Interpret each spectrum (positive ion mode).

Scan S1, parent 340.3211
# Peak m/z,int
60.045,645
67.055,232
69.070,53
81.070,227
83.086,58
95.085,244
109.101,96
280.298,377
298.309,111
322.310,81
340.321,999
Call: Composition C21H42NO2+; not identified further. Retention time: 437 s.
Peaks:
  340.321: precursor
  322.310: C21H40NO+
  298.309: C19H40NO+
  109.101: C8H13+
  95.085: C7H11+
  83.086: C6H11+
  81.070: C6H9+
  69.070: C5H9+
  67.055: C5H7+
  60.045: C2H6NO+

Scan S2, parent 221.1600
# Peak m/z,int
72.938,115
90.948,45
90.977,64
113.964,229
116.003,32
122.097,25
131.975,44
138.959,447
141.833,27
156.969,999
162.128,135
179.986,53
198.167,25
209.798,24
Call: Likely inorganic or metal-containing ion. Retention time: 397 s.

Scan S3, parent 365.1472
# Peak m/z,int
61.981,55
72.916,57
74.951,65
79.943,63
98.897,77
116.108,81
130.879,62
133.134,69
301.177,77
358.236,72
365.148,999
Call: Tentative composition C19H22N2NaO4+. This ion alone may not settle the call. Retention time: 184 s.

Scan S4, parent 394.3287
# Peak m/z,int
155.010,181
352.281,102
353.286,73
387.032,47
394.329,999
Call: Tentative composition C22H45NNaO3+. Retention time: 399 s.

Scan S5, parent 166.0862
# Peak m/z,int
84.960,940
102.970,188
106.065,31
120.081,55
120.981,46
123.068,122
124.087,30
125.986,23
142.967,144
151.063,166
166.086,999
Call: Composition C9H12NO2+; not identified further. This scan alone may not settle the call. Retention time: 239 s.

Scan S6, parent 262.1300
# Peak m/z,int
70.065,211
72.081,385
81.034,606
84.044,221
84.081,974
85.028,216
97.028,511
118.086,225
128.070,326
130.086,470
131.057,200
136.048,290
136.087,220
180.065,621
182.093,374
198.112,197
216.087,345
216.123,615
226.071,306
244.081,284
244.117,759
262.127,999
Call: Mass differences fit C2H6O to 216.087. By mass alone: 136.087 C7H10N3+, 130.086 C6H12NO2+, 128.070 C6H10NO2+, 118.086 C5H12NO2+, 97.028 C5H5O2+, 85.028 C4H5O2+, 84.081 C5H10N+, 84.044 C4H6NO+, 81.034 C5H5O+, 72.081 C4H10N+, 70.065 C4H8N+. No formula scored well. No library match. Retention time: 19 s.

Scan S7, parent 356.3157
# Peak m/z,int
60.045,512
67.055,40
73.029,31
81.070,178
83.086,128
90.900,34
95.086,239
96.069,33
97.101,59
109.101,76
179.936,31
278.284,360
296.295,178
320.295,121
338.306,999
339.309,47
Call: Probably Cer 21:1;O2, C21H41NO3, as [M+H]+. Retention time: 422 s.
Peaks:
  338.306: C21H40NO2+
  320.295: C21H38NO+
  296.295: C19H38NO+
  278.284: C19H36N+
  109.101: C8H13+
  97.101: C7H13+
  95.086: C7H11+
  83.086: C6H11+
  81.070: C6H9+
  67.055: C5H7+
  60.045: C2H6NO+

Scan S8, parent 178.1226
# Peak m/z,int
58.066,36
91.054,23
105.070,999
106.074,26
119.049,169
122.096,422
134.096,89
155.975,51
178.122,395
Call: Likely N-Phenethylpropionamide, CCC(=O)NCCc1ccccc1 (C11H15NO, [M+H]+). Retention time: 208 s.
Ranked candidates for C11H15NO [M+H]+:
  N-Phenethylpropionamide, CCC(=O)NCCc1ccccc1 0.76
  something else 0.24
Peaks:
  178.122: precursor
  134.096: C9H12N+
  122.096: C8H12N+ (*NCCc1ccccc1)
  119.049: C8H7O+
  105.070: C8H9+ (*CCc1ccccc1)

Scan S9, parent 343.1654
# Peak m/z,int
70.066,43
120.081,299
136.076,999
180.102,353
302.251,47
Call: Ion C19H23N2O4+, likely [M+H]+ of C19H22N2O4; structure open. Class: Carboxylic acids and derivatives. Retention time: 184 s.
Ranked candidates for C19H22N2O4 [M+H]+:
  COC(=O)C(Cc1ccccc1)NC(=O)C(N)Cc1ccc(O)cc1 (in silico) 0.16
  something else 0.84
Peaks:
  180.102: C10H14NO2+
  136.076: C8H10NO+
  120.081: C8H10N+
  70.066: C4H8N+

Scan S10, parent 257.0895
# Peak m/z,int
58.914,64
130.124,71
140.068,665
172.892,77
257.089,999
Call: Tentative composition C12H14N2NaO3+. Retention time: 55 s.

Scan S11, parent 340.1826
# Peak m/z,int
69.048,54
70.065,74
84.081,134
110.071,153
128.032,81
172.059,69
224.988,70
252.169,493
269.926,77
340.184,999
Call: By mass alone: 110.071 C5H8N3+, 84.081 C5H10N+, 70.065 C4H8N+. No formula scored well. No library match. Retention time: 32 s.

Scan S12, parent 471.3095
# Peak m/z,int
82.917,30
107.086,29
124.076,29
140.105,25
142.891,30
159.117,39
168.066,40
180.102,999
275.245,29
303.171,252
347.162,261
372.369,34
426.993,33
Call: Tentative composition C29H43O5+. This ion alone may not settle the call. Much of the strong signal is not assigned to this ion. Retention time: 225 s.

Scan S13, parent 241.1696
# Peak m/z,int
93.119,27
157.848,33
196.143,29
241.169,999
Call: Tentative composition C16H21N2+. Retention time: 491 s.

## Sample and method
Species: Rattus norvegicus
Acquired on: Q Exactive
Method: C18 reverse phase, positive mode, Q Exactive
Setting: site MI
Extract: 50% MeOH
Material: cecum
Project: CMI - SEED - Cecum Metabolomics
Tags: rat, cecum, SEED, CMI
